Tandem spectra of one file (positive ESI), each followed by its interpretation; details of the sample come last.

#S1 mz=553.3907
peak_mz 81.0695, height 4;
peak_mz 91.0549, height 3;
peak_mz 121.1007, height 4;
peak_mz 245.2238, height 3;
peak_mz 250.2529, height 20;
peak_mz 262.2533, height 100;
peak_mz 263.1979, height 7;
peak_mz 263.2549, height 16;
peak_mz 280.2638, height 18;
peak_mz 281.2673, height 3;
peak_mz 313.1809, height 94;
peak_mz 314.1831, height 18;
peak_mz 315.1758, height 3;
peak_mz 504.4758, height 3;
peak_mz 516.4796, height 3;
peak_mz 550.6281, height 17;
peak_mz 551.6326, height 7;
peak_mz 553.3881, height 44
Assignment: Composition C30H58NaO5S+; not identified further. Another ion of the same compound would help confirm this. Much of the strong signal is not assigned to this ion. Elutes at 591 s.

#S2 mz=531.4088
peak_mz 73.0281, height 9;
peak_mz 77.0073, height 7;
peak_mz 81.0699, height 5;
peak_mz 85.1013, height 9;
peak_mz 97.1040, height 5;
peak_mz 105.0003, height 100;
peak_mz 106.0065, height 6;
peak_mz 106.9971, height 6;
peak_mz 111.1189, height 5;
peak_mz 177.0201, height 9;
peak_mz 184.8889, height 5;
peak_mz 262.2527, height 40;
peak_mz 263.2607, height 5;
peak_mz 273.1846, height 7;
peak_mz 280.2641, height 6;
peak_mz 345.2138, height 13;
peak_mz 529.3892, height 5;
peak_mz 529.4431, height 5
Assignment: [M+H]+ of C30H58O5S; probably CCCCCCCCCCCCOC(=O)CCSCCC(=O)OCCCCCCC(O)CCCCC or a near isomer. Likely class: Carboxylic acids and derivatives. This scan alone may not settle the call. Confidence 0.84. Elutes at 591 s.
Ranked candidates for C30H58O5S [M+H]+: Didodecyl 3,3'-sulphinylbispropionate, CCCCCCCCCCCCOC(=O)CC[S+]([O-])CCC(=O)OCCCCCCCCCCCC: 0.12 | CCCCCCCCCCCCOC(=O)CCSCC(O)C(=O)OCCCCCCCCCCCC: 0.10 | CCCCCCCCCCCCOC(=O)CCSCCC(=O)OCCCCCCCCCCCCO (in silico): 0.05 | CCCCCCCCCCCCOC(=O)CCSCCC(OCCCCCCCCCCCC)=[O+][O-]: 0.03 | CCCCCCCCCCCCOC(=O)CCSCCC(=O)OCCCCCCC(O)CCCCC: 0.03 | other: 0.67
Assigned peaks: 73.0281 C3H5O2+ | 81.0699 C6H9+ | 85.1013 C6H13+ | 105.0003 C3H5O2S+ | 106.9971 C2H3O5+ | 273.1846 C18H25O2+

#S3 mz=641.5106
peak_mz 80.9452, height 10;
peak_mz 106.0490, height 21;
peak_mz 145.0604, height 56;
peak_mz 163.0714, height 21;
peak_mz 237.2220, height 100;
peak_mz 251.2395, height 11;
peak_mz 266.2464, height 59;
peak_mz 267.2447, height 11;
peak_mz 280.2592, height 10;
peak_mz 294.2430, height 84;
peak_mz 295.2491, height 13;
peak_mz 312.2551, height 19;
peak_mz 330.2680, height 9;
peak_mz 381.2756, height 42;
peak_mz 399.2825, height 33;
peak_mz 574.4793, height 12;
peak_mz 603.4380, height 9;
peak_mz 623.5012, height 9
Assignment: Composition C36H69N2O7+; not identified further. Likely class: Carboxylic acids and derivatives. Confidence 1.00. Elutes at 591 s.
Assigned peaks: 106.0490 C3H8NO3+ | 145.0604 C5H9N2O3+ | 163.0714 C5H11N2O4+ | 294.2430 C18H32NO2+ | 312.2551 C21H32N2+• | 381.2756 C21H37N2O4+

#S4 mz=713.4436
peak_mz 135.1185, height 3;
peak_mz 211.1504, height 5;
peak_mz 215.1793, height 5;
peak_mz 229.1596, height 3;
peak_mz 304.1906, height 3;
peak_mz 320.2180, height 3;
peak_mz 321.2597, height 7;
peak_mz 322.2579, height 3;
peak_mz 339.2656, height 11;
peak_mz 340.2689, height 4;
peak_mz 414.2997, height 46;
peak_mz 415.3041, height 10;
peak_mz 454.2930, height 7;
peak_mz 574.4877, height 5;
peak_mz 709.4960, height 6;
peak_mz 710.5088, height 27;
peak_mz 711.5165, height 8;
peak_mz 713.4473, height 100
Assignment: Best ion formula, uncertain: C36H66NaO12+. Another ion of the same compound would help confirm this. Elutes at 593 s.

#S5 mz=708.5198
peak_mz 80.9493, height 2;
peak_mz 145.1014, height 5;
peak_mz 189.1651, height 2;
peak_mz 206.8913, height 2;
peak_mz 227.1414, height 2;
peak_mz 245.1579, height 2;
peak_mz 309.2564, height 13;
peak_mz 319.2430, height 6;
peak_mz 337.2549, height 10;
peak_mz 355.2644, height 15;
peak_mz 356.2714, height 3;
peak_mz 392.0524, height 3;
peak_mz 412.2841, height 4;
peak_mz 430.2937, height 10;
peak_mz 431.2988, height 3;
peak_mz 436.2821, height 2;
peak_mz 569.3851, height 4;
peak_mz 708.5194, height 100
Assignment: Best ion formula, uncertain: C42H71NNaO6+. Another ion of the same compound would help confirm this. Elutes at 597 s.

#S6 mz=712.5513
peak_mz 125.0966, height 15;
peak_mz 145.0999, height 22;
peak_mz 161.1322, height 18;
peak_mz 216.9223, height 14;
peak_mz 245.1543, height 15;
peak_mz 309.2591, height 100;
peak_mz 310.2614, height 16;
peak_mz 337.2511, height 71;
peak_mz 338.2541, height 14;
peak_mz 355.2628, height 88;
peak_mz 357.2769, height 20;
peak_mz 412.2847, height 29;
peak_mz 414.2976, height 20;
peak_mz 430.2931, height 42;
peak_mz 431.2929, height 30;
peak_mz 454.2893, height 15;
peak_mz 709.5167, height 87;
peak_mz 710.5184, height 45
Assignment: Likely formula C44H73NO6 ([M+H]+, ion C44H74NO6+). Elutes at 598 s.

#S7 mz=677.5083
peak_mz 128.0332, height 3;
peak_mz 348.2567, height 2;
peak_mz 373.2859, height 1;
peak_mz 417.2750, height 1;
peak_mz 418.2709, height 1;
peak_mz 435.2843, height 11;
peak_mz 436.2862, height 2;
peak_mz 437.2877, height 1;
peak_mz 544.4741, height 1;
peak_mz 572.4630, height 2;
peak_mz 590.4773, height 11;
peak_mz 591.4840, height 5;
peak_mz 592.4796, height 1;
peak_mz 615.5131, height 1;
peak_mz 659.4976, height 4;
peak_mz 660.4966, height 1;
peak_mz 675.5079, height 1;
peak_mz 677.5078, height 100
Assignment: Likely formula C37H70N2O7 ([M+Na]+, ion C37H70N2NaO7+). Likely class: Carboxylic acids and derivatives. Confidence 0.99. Elutes at 600 s.
Ranked candidates for C37H70N2O7 [M+Na]+: CC(C)CCCCCCCCCCCC(=O)OC(CCCCCCCCCCCC(C)C)CC(=O)NCC(=O)NC(CO)C(=O)O: 0.48 | NAGlySer 15:0/17:0, CCCCCCCCCCCCCCC(=O)OC(CCCCCCCC)CCCCCCCC(=O)NCC(=O)NC(CO)C(=O)O: 0.07 | CCCC(C)CCCCCCCCCC(CC(=O)NCC(=O)NC(CO)C(=O)O)OC(=O)CCCCCCCCCCCC(C)C: 0.05 | other: 0.40
Assigned peaks: 128.0332 C5H6NO3+ | 348.2567 C24H32N2+• | 572.4630 C34H63NNaO4+ | 590.4773 C36H64NO5+ loss of CH6NNaO2 | 659.4976 C37H68N2NaO6+ loss of H2O | 677.5078 C37H70N2NaO7+ precursor

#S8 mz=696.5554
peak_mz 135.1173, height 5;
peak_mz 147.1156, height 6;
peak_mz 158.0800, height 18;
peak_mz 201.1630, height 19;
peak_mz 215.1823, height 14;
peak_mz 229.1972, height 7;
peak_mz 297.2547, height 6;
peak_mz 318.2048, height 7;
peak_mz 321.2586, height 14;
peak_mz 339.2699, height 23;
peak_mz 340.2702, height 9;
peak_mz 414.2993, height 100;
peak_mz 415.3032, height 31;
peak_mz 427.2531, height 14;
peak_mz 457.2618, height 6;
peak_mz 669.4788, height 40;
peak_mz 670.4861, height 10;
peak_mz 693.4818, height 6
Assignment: Likely formula C44H73NO5 ([M+H]+, ion C44H74NO5+). Likely class: Steroids and steroid derivatives. This scan alone may not settle the call. Confidence 0.82. Elutes at 601 s.
Ranked candidates for C44H73NO5 [M+H]+: CCCCCC=CCC=CCCCCCCCC(=O)OC1CCC2(C)C(CCC3C2CCC2(C)C(C(C)CCC(=O)NCC(=O)O)CCC32)C1: 0.36 | CCCCCC=CCC=CCCCCCCCC(=O)OC1CC2C(CCC3CCCCC32C)C2CCC(C(C)CCC(=O)NCC(=O)O)C12C (in silico): 0.04 | other: 0.60
Assigned peaks: 135.1173 C10H15+ | 158.0800 C7H12NO3+ | 201.1630 C15H21+ | 318.2048 C19H28NO3+ | 414.2993 C26H40NO3+

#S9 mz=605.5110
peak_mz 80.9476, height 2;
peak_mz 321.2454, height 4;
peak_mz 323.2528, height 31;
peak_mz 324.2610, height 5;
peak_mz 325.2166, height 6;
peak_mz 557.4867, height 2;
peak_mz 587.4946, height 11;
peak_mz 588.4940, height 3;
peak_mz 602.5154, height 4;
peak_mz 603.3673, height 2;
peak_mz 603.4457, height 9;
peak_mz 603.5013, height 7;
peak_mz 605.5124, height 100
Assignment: Composition C36H70NaO5+; not identified further. Another ion of the same compound would help confirm this. Elutes at 613 s.

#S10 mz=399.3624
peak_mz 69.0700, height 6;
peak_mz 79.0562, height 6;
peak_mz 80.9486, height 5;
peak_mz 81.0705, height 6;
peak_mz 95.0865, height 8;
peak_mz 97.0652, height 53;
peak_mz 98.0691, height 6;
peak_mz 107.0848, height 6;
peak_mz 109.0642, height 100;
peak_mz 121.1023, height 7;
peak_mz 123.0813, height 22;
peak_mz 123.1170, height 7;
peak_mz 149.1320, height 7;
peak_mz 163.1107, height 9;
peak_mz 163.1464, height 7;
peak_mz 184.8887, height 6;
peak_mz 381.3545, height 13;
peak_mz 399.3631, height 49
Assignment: Likely formula C28H46O ([M+H]+, ion C28H47O+). Likely class: Steroids and steroid derivatives. This scan alone may not settle the call. Confidence 0.92. Elutes at 617 s.
Ranked candidates for C28H46O [M+H]+: campest-4-en-3-one, CC(C)C(C)CCC(C)C1CCC2C3CCC4=CC(=O)CCC4(C)C3CCC12C: 0.43 | CCC(C)CCCC(C)C1CCC2C3CCC4=CC(=O)CCC4(C)C3CCC12C: 0.09 | CCC(CCCC1CCC2C3CCC4=CC(=O)CCC4(C)C3CCC12C)C(C)C: 0.04 | CC(C)CCCC(C)C1CCC2C3C(C)CC4=CC(=O)CCC4(C)C3CCC12C: 0.04 | CC(C)CCCC(C)C1CCC2C3CC(C)C4=CC(=O)CCC4(C)C3CCC12C: 0.04 | other: 0.36
Assigned peaks: 69.0700 C5H9+ | 81.0705 C6H9+ | 97.0652 C6H9O+ | 107.0848 C8H11+ | 109.0642 C7H9O+ | 123.1170 C9H15+ | 149.1320 C11H17+ | 163.1107 C11H15O+ | 399.3631 C28H47O+ precursor

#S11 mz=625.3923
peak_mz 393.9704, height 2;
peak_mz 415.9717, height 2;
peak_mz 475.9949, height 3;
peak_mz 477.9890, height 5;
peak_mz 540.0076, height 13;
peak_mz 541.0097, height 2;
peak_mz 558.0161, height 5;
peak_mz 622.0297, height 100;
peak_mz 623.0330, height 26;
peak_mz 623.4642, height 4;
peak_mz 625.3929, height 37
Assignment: Best ion formula, uncertain: C32H58NaO10+. Another ion of the same compound would help confirm this. Much of the strong signal is not assigned to this ion. Elutes at 621 s.

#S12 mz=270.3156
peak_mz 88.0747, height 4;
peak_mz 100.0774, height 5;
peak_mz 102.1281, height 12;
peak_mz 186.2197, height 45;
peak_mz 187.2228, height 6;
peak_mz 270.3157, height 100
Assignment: Composition C18H40N+; not identified further. Elutes at 621 s.

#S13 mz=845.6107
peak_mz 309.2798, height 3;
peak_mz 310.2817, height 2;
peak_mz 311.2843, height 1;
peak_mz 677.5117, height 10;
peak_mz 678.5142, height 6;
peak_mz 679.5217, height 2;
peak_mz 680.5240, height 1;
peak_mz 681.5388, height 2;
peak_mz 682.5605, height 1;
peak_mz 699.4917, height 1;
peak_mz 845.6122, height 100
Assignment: Best ion formula, uncertain: C48H86NaO10+. Another ion of the same compound would help confirm this. Elutes at 623 s.

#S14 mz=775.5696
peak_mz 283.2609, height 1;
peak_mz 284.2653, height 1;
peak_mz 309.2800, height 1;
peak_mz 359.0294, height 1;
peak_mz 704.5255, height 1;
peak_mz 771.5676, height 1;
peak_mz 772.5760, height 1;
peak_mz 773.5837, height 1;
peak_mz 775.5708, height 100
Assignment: Best ion formula, uncertain: C44H80NaO9+. Another ion of the same compound would help confirm this. Elutes at 623 s.

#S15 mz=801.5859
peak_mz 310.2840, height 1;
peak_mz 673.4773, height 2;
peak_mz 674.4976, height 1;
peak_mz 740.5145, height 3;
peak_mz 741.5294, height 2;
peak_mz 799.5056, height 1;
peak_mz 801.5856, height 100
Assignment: Best ion formula, uncertain: C46H82NaO9+. Another ion of the same compound would help confirm this. Elutes at 627 s.

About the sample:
Organism or sample type: Homo sapiens
Instrument: maXis
Preparation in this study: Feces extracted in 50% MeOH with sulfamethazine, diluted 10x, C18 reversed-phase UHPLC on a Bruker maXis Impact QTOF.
Sample: clinical group: HIV infection with opioid and methamphetamine addiction; material: feces; extract: 50% methanol; treatment: with buffer; method: C18 RP-UHPLC, Bruker maXis Impact
Dataset: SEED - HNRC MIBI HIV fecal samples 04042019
